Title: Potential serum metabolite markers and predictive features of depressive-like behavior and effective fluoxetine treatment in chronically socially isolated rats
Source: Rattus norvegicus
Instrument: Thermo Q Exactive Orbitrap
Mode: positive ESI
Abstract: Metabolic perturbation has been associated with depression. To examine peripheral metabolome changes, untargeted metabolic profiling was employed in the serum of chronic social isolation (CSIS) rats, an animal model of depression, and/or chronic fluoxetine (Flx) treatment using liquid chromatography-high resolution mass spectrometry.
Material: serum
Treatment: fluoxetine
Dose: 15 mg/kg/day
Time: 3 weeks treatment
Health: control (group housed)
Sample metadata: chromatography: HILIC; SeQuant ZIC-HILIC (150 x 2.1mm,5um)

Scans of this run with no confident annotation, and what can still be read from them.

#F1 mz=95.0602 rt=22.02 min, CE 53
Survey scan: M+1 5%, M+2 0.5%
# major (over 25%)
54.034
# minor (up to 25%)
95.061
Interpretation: The ion is C5H7N2+. This scan alone may not settle the call.
Assigned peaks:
- 54.034 C3H4N+ (loss of C2H3N)
- 95.061 C5H7N2+ precursor

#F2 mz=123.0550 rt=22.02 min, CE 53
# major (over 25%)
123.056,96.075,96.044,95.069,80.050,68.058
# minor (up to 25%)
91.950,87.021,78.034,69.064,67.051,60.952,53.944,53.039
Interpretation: The ion is C6H7N2O+. The spectrum may be mixed.

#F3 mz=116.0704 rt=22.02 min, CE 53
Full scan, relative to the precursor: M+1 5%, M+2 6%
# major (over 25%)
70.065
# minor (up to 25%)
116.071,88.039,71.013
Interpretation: Tentatively Proline, O=C(O)C1CCCN1 (C5H9NO2, [M+H]+). Likely class: Carboxylic acids and derivatives.
Assigned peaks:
- 70.065 C4H8N+ (loss of CH2O2)
- 71.013 C3H3O2+ (loss of C2H7N)
- 88.039 C3H6NO2+ (loss of C2H4)
- 116.071 C5H10NO2+ precursor
Possible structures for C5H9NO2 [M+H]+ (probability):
- Proline, O=C(O)C1CCCN1, p=0.59
- something else, p=0.41

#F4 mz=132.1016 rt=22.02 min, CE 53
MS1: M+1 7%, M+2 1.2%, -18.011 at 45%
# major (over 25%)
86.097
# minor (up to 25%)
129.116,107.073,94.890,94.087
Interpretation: Ion C6H14NO2+, likely [M+H]+ of C6H13NO2; structure open. Likely class: Carboxylic acids and derivatives.
Assigned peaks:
- 86.097 C5H12N+ (loss of CH2O2)
Possible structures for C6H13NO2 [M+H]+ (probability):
- Isoleucine, CCC(C)C(N)C(=O)O, p=0.27
- Leucine, CC(C)CC(N)C(=O)O, p=0.05
- something else, p=0.68

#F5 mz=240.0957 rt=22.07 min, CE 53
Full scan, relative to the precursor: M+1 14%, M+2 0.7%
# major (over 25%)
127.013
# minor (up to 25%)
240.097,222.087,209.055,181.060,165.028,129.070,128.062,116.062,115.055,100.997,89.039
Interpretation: The ion is C13H17ClNO+. What was isolated is the M+2 isotope of that ion.

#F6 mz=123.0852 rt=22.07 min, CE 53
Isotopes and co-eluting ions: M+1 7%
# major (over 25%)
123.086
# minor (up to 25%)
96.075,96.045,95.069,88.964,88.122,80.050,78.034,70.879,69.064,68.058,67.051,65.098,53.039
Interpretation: Losses from the precursor: HCN to 96.075.

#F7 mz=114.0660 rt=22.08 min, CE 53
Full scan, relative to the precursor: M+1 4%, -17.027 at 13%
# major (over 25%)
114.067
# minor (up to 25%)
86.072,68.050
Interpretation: Ion C4H8N3O+, likely [M+H]+ of C4H7N3O; structure open. This scan alone may not settle the call.
Assigned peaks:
- 86.072 C3H8N3+ (loss of CO)
- 114.067 C4H8N3O+ precursor
Possible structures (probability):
- Creatine, CN(CC(=O)O)C(=N)N as [M+H-H2O]+, p=0.19
- 4-imino-1-methylimidazolidin-2-one, CN1CC(=N)NC1=O as [M+H]+, p=0.03
- Creatinine, CN1CC(=O)NC1=N as [M+H]+, p=0.03
- something else, p=0.75

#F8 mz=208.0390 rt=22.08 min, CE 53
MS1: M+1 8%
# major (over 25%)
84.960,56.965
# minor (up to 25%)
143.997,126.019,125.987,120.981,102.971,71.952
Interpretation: Reads as inorganic or metal-containing ion.

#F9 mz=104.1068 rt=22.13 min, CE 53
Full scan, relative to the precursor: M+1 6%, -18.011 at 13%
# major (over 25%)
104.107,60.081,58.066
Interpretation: Tentatively Choline, C[N+](C)(C)CCO (C5H14NO, [M]+). Likely class: Organonitrogen compounds.
Assigned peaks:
- 58.066 C3H8N+ (loss of C2H6O)
- 60.081 C3H10N+ (loss of C2H4O)
- 104.107 C5H14NO+ precursor
Possible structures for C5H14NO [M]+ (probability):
- Choline, C[N+](C)(C)CCO, p=0.58
- something else, p=0.42

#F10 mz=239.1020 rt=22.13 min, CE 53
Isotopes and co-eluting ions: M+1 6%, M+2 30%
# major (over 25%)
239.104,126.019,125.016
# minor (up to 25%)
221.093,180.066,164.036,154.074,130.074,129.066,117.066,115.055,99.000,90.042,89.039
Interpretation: The ion is C13H17ClNO+. What was isolated is the M+1 isotope of that ion.

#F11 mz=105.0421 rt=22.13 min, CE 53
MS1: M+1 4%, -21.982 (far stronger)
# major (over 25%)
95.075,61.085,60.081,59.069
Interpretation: The ion is C4H6N2Na+. This ion alone may not settle the call.

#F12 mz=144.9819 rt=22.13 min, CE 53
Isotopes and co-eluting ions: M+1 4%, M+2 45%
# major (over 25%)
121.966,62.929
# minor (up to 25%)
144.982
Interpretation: Reads as inorganic or metal-containing ion.

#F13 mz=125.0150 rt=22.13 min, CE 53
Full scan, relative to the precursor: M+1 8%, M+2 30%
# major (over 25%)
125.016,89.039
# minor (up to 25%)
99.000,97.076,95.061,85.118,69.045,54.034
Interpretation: The ion is C7H6Cl+. This scan alone may not settle the call.

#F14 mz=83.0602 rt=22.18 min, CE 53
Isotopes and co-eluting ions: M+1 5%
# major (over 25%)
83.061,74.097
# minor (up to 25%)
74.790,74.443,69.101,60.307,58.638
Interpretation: The ion is C4H7N2+. This scan alone may not settle the call. Much of the strong signal is not assigned to this ion.

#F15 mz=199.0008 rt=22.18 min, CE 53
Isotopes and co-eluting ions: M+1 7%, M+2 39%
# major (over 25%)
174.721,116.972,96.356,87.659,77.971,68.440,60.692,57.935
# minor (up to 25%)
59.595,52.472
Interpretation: Reads as inorganic or metal-containing ion. This scan alone may not settle the call.

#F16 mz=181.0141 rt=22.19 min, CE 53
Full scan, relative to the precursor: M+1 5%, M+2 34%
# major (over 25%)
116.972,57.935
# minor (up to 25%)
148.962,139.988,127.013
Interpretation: Reads as inorganic or metal-containing ion.

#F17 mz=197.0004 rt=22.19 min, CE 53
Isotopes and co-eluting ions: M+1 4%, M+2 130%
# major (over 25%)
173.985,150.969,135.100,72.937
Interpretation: Reads as inorganic or metal-containing ion.

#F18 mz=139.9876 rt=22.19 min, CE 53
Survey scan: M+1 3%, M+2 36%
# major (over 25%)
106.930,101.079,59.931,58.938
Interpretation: Reads as inorganic or metal-containing ion.

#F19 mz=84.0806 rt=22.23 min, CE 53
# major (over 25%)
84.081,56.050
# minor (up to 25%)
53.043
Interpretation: The ion is C5H10N+. This scan alone may not settle the call. The spectrum may be mixed.
Assigned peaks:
- 56.050 C3H6N+ (loss of C2H4)
- 84.081 C5H10N+ precursor
Possible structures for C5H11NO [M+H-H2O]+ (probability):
- N-Butylformamide, CCCCNC=O, p=0.16
- Diethylformamide, CCN(C=O)CC, p=0.03
- something else, p=0.81

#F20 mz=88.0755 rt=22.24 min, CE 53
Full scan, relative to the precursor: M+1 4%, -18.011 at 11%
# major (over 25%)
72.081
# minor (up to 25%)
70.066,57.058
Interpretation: Ion C4H10NO+, likely [M+H]+ of C4H9NO; structure open.

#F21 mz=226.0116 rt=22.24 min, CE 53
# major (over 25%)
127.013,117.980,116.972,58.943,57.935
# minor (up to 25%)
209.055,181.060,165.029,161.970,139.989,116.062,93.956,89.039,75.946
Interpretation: Reads as inorganic or metal-containing ion. The spectrum may be mixed.

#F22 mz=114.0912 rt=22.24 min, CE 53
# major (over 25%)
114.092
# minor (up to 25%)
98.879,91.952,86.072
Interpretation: Best ion formula, uncertain: C6H12NO+. This scan alone may not settle the call. The spectrum may be mixed.

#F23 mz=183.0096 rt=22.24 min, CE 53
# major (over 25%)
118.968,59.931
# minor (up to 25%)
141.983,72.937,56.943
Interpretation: Reads as inorganic or metal-containing ion. The spectrum may be mixed.

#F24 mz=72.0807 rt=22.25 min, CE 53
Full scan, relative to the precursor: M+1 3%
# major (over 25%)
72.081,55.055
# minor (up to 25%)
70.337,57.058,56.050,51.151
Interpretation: Ion C4H10N+, likely [M+H]+ of C4H9N; structure open.
Assigned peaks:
- 55.055 C4H7+ (loss of NH3)
- 56.050 C3H6N+ (loss of CH4)
- 72.081 C4H10N+ precursor

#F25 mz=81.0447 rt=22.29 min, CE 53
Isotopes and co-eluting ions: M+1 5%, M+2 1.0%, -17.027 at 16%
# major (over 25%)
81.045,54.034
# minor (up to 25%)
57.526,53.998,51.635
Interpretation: Ion C4H5N2+, likely [M+H]+ of C4H4N2; structure open.
Assigned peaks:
- 54.034 C3H4N+ (loss of HCN)
- 81.045 C4H5N2+ precursor
Possible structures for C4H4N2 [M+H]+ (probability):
- Pyrimidine, c1cncnc1, p=0.29
- Pyridazine, c1ccnnc1, p=0.07
- Pyrazine, c1cnccn1, p=0.07
- something else, p=0.57

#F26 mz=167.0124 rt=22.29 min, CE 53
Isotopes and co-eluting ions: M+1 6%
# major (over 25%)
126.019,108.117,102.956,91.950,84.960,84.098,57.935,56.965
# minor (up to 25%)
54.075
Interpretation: Reads as inorganic or metal-containing ion.

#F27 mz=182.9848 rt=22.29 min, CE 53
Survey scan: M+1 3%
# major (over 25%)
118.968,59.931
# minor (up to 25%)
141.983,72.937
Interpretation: Reads as inorganic or metal-containing ion.

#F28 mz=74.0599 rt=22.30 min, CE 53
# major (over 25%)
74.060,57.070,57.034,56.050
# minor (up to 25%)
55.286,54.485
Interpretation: Tentatively Aminoacetone, CC(=O)CN (C3H7NO, [M+H]+). The spectrum may be mixed.
Assigned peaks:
- 56.050 C3H6N+ (loss of H2O)
- 57.034 C3H5O+ (loss of NH3)
- 74.060 C3H8NO+ precursor
Possible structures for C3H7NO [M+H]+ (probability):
- Aminoacetone, CC(=O)CN, p=0.50
- something else, p=0.50

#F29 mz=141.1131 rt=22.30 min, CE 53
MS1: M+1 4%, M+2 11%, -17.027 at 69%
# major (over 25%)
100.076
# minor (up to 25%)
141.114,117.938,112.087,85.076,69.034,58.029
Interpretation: Best ion formula, uncertain: C6H13N4+. Much of the strong signal is not assigned to this ion.
